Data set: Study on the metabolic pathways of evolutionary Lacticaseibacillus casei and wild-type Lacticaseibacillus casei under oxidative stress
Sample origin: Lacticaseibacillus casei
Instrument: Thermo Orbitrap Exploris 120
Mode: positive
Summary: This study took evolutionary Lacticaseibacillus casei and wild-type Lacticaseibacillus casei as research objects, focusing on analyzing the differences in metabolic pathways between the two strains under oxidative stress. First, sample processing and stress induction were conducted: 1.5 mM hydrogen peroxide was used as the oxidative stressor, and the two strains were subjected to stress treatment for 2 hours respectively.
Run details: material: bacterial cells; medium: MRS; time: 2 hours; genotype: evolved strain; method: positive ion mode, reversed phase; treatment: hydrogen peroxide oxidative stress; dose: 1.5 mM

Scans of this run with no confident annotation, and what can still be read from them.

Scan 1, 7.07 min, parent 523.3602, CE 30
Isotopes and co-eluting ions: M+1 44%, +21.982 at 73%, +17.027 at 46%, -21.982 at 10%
{57.070 : 6 [C4H9+] | 71.085 : 7 [C5H11+] | 81.070 : 6 [C6H9+] | 89.059 : 5 | 95.085 : 9 [C7H11+] | 109.101 : 6 [C8H13+] | 111.117 : 6 [C8H15+] | 257.226 : 13 [C19H29+] | 329.247 : 10 | 523.360 : 999 [precursor]}
Which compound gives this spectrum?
C28H52NaO7+; most likely C28H52O7 as [M+Na]+. No structure assigned. Class: Fatty Acyls. This ion alone may not settle the call. Confidence 0.90.

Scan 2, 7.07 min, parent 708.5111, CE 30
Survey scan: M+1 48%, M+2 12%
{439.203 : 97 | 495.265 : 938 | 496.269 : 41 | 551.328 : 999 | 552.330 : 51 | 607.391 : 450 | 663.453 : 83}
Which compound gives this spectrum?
Tentative formulas, best first: C44H71NO4P+, score 0.32.

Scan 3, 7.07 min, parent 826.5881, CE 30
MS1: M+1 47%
{87.044 : 67 [C4H7O2+] | 89.060 : 426 [C4H9O2+] | 93.070 : 23 | 95.085 : 159 [C7H11+] | 107.085 : 31 | 109.101 : 88 [C8H13+] | 121.101 : 34 | 123.117 : 46 [C9H15+] | 133.086 : 266 [C6H13O3+] | 135.117 : 26 | 137.132 : 29 | 151.148 : 30 | 177.112 : 39 | 289.252 : 67 [C20H33O+] | 307.263 : 999 [C20H35O2+] | 308.266 : 28 | 311.294 : 22 | 333.278 : 26 | 351.289 : 54 [C22H39O3+]}
Which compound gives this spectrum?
C42H84NO14+; most likely C42H80O14 as [M+NH4]+. No structure assigned. Confidence 0.77.
Chance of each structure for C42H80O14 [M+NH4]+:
  CCCCCC=CCC=CCCCCCCCC(=O)OCCOCCOCCOCCOCCOCCOCCOCCOCCOCCOCCOCCO (in silico) (18%)
  something else (82%)

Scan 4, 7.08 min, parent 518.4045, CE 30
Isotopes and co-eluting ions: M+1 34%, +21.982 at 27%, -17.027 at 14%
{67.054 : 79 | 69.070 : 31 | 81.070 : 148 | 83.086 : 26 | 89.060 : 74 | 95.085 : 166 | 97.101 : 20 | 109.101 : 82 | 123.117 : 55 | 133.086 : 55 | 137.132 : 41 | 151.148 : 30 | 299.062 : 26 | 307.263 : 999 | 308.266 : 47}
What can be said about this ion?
C28H56NO7+; most likely C28H52O7 as [M+NH4]+. No structure assigned. Much of the strong signal is not assigned to this ion.

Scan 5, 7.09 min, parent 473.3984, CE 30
{67.054 : 70 [C5H7+] | 69.070 : 44 [C5H9+] | 71.085 : 25 | 81.070 : 155 [C6H9+] | 83.085 : 37 | 89.060 : 67 | 95.085 : 157 [C7H11+] | 97.101 : 37 | 109.101 : 103 [C8H13+] | 123.117 : 49 [C9H15+] | 133.086 : 38 | 137.132 : 44 [C10H17+] | 151.148 : 31 | 165.090 : 32 | 195.121 : 39 | 207.101 : 154 [C12H15O3+] | 208.105 : 78 | 226.939 : 23 | 245.226 : 22 | 307.263 : 999 [C20H35O2+] | 308.267 : 47 | 309.278 : 25}
Best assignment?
Ion formula probably C31H53O3+. Confidence 0.66. The spectrum may be mixed.
Chance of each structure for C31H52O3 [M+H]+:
  alpha-TOCHOPHERYL ACETATE, CC(=O)Oc1c(C)c(C)c2c(c1C)CCC(C)(CCCC(C)CCCC(C)CCCC(C)C)O2 (25%)
  something else (75%)

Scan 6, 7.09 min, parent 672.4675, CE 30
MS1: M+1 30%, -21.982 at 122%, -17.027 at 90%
{87.044 : 43 [C4H7O2+] | 89.060 : 178 | 95.085 : 23 | 97.101 : 75 [C7H13+] | 111.117 : 58 [C8H15+] | 119.086 : 30 | 133.086 : 152 | 133.101 : 34 | 161.132 : 384 [C12H17+] | 175.148 : 37 | 177.112 : 33 | 229.195 : 98 [C17H25+] | 257.226 : 999 [C19H29+] | 258.230 : 46 | 282.279 : 28 | 329.247 : 797 [C22H33O2+] | 330.251 : 39 | 371.227 : 23}
Which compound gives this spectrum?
C36H66NO10+; most likely C36H62O10 as [M+NH4]+. No structure assigned. Confidence 0.89.

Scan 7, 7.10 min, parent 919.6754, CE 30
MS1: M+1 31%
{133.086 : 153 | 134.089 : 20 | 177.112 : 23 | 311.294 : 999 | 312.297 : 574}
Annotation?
Tentatively CCCCCCCCCCCCCCCCCC(=O)OCCOCCOCCOCCOCCOCCOCCOCCOCCOCCOCCOCCOCCOCCO or a related isomer (C46H92O16, [M+NH4]+). The selected precursor is its M+1 isotope peak. Confidence 0.65.

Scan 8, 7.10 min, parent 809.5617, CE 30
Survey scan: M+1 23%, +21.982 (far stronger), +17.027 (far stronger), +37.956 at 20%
{87.044 : 101 [C4H7O2+] | 89.060 : 513 [C4H9O2+] | 93.070 : 53 [C7H9+] | 95.085 : 253 [C7H11+] | 97.101 : 32 | 107.085 : 47 [C8H11+] | 109.101 : 149 [C8H13+] | 121.101 : 53 [C9H13+] | 123.117 : 75 [C9H15+] | 133.086 : 294 [C6H13O3+] | 135.117 : 45 [C10H15+] | 137.132 : 42 [C10H17+] | 149.132 : 33 | 151.148 : 29 | 177.112 : 38 | 184.073 : 104 [C9H12O4+•] | 262.254 : 33 | 271.242 : 34 | 289.253 : 73 [C20H33O+] | 307.263 : 999 [C20H35O2+] | 308.267 : 38 | 351.290 : 48}
What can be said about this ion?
Ion formula probably C42H81O14+. This ion alone may not settle the call. Confidence 0.78.

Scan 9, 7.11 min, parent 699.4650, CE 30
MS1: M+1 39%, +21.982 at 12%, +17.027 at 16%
{89.059 : 7 [C4H9O2+] | 306.281 : 6 | 329.248 : 5 [C22H33O2+] | 699.465 : 999 [precursor]}
Best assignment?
C36H68NaO11+; most likely C36H68O11 as [M+Na]+. No structure assigned. Class: Fatty Acyls. This ion alone may not settle the call. Confidence 0.87.

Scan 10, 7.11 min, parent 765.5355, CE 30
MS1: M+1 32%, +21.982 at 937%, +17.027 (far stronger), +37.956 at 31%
{81.070 : 237 [C6H9+] | 83.085 : 43 [C6H11+] | 87.044 : 84 [C4H7O2+] | 89.060 : 487 [C4H9O2+] | 93.070 : 39 | 95.085 : 250 [C7H11+] | 101.071 : 221 | 102.074 : 40 | 107.085 : 44 [C8H11+] | 109.101 : 138 [C8H13+] | 121.101 : 51 [C9H13+] | 123.117 : 66 [C9H15+] | 133.086 : 258 [C6H13O3+] | 135.117 : 43 [C10H15+] | 137.133 : 38 | 151.148 : 34 | 289.252 : 60 [C20H33O+] | 307.263 : 999 [C20H35O2+] | 308.266 : 38 | 311.296 : 32 | 351.289 : 35 | 664.316 : 36}
What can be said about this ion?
Ion formula probably C40H77O13+. This ion alone may not settle the call. Confidence 0.57.

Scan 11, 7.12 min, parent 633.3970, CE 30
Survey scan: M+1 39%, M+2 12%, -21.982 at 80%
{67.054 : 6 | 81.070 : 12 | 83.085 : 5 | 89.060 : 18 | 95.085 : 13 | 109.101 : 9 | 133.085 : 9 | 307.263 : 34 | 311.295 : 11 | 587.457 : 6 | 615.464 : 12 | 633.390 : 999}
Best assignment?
Tentative formulas, best first: C34H58NaO9+, score 0.77. The first would be C34H58O9 as [M+Na]+. Under C34H58NaO9+: assigned ions: 311.295 C20H39O2+, 307.263 C20H35O2+, 109.101 C8H13+, 95.085 C7H11+, 83.085 C6H11+, 81.070 C6H9+, 67.054 C5H7+.

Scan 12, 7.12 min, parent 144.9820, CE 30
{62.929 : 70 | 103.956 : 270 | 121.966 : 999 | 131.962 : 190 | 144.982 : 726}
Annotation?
Likely inorganic or metal-containing ion. Confidence 0.80.

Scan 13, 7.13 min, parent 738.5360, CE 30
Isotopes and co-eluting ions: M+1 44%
{81.070 : 119 [C6H9+] | 83.085 : 25 | 87.044 : 44 [C4H7O2+] | 89.060 : 330 [C4H9O2+] | 95.085 : 133 [C7H11+] | 109.101 : 74 [C8H13+] | 121.101 : 26 | 123.117 : 36 | 133.086 : 211 [C6H13O3+] | 137.132 : 24 | 151.148 : 23 | 177.112 : 36 | 289.252 : 54 [C20H33O+] | 307.263 : 999 [C20H35O2+] | 308.266 : 36 | 351.289 : 34}
Best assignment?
Tentatively CCCCCC=CCC=CCCCCCCCC(=O)OCCOCCOCCOCCOCCOCCOCCOCCOCCOCCO or a related isomer (C38H72O12, [M+NH4]+). Confidence 0.65.
Chance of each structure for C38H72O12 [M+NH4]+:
  CCCCCC=CCC=CCCCCCCCC(=O)OCCOCCOCCOCCOCCOCCOCCOCCOCCOCCO (65%)
  something else (35%)

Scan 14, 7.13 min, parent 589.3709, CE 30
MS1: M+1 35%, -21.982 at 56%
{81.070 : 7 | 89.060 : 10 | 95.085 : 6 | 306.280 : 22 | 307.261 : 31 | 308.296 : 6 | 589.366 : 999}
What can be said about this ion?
Low-mass fragments fit 95.085 C7H11+, 89.060 C4H9O2+, 81.070 C6H9+. Often a marker: 89.060 (polyethylene glycol unit); isomers are possible.

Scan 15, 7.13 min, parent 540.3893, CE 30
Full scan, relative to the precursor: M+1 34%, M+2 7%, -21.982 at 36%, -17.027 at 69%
{69.033 : 40 [C4H5O+] | 81.070 : 21 | 87.044 : 33 | 89.060 : 190 | 95.086 : 21 | 97.101 : 54 [C7H13+] | 99.044 : 24 | 111.117 : 42 [C8H15+] | 133.086 : 153 | 161.132 : 291 [C12H17+] | 177.112 : 30 | 229.195 : 87 [C17H25+] | 239.148 : 24 | 257.226 : 999 [C19H29+ from *C1(C)CCCC2(C)C3CCC(C(C)C)=CC3=CCC12] | 258.230 : 33 | 329.247 : 464}
What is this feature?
[M+NH4]+ of C30H50O7, probably CC(C)C1=CC2=CCC3C(C)(C(=O)OCCOCCOCCOCCOCCO)CCCC3(C)C2CC1. Class: Prenol lipids. Confidence 0.70.
Chance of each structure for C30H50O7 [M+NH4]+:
  CC(C)C1=CC2=CCC3C(C)(C(=O)OCCOCCOCCOCCOCCO)CCCC3(C)C2CC1 (70%)
  something else (30%)

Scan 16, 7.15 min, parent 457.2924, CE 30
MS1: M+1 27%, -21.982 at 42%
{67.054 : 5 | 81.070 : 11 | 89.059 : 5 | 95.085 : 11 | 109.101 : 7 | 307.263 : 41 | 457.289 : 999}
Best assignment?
Tentative formulas, best first: C26H42NaO5+, score 0.56. The first would be C26H42O5 as [M+Na]+. Under C26H42NaO5+: peaks explained: 307.263 C20H35O2+, 109.101 C8H13+, 95.085 C7H11+, 81.070 C6H9+, 67.054 C5H7+.

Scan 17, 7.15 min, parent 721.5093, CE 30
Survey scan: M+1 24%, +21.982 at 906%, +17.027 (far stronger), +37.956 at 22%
{81.070 : 206 [C6H9+] | 83.086 : 37 | 87.044 : 63 [C4H7O2+] | 89.060 : 437 [C4H9O2+] | 93.069 : 39 | 95.085 : 229 [C7H11+] | 97.101 : 30 | 107.086 : 40 | 109.101 : 130 [C8H13+] | 121.101 : 49 [C9H13+] | 123.117 : 56 [C9H15+] | 133.086 : 211 [C6H13O3+] | 135.117 : 38 | 137.132 : 38 | 151.148 : 32 | 184.073 : 279 [C9H12O4+•] | 289.253 : 55 [C20H33O+] | 307.263 : 999 [C20H35O2+] | 308.266 : 43 | 311.294 : 30 | 353.267 : 42 | 381.296 : 65}
Annotation?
[M+H]+ of C38H72O12; probably CCCCCC=CCC=CCCCCCCCC(=O)OCCOCCOCCOCCOCCOCCOCCOCCOCCOCCO or a near isomer. Confidence 0.74.
Chance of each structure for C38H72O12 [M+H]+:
  CCCCCC=CCC=CCCCCCCCC(=O)OCCOCCOCCOCCOCCOCCOCCOCCOCCOCCO (74%)
  something else (26%)

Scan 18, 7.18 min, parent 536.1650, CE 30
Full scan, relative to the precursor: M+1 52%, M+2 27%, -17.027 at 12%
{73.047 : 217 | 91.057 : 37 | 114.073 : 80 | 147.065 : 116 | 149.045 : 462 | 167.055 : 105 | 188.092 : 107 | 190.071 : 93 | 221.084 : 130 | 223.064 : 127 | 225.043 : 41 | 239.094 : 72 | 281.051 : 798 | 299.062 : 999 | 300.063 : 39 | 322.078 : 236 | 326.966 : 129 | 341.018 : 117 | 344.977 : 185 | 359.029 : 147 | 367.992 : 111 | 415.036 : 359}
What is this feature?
Low-mass fragments fit 149.045 C5H9O5+, 147.065 C6H11O4+.

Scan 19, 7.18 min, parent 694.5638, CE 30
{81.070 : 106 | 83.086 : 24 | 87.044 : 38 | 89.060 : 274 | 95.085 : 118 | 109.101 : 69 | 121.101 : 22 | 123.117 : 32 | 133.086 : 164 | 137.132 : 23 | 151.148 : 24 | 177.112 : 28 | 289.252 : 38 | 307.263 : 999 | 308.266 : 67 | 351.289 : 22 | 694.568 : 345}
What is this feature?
Low-mass fragments fit 133.086 C6H13O3+, 109.101 C8H13+, 95.085 C7H11+, 89.060 C4H9O2+, 81.070 C6H9+. Often a marker: 133.086 (polyethylene glycol unit), 89.060 (polyethylene glycol unit); isomers are possible. The spectrum may be mixed.

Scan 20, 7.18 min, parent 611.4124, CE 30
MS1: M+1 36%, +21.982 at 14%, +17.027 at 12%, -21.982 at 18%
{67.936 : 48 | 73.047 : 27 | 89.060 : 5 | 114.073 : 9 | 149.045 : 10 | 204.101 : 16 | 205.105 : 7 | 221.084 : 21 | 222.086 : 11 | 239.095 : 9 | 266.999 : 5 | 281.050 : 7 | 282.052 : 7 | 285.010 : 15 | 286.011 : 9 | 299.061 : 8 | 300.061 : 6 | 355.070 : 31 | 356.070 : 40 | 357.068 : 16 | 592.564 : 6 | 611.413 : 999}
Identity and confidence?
Low-mass fragments fit 149.045 C5H9O5+, 89.060 C4H9O2+.

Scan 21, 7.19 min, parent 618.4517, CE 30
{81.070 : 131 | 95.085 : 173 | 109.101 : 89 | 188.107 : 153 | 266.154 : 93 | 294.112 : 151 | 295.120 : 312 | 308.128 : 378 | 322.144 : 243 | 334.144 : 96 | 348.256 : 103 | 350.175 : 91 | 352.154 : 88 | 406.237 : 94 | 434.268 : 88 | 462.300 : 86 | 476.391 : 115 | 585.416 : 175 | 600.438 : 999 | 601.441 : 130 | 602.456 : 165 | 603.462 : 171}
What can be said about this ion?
Low-mass fragments fit 109.101 C8H13+, 95.085 C7H11+, 81.070 C6H9+. The spectrum may be mixed.

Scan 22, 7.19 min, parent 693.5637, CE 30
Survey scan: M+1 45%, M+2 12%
{77.058 : 6 | 77.064 : 46 | 81.070 : 17 [C6H9+] | 83.085 : 5 | 87.044 : 8 [C4H7O2+] | 89.060 : 48 | 95.085 : 21 [C7H11+] | 109.101 : 11 [C8H13+] | 115.036 : 16 [C3H8NaO3+] | 123.117 : 6 | 133.086 : 33 | 282.279 : 7 | 283.282 : 6 | 289.252 : 8 [C20H33O+] | 307.263 : 181 [C20H35O2+] | 353.266 : 60 [C19H38NaO4+] | 363.287 : 9 [C21H40NaO3+] | 601.518 : 13 | 693.563 : 999 [precursor]}
Best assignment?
Ion formula probably C40H78NaO7+. Confidence 0.82.
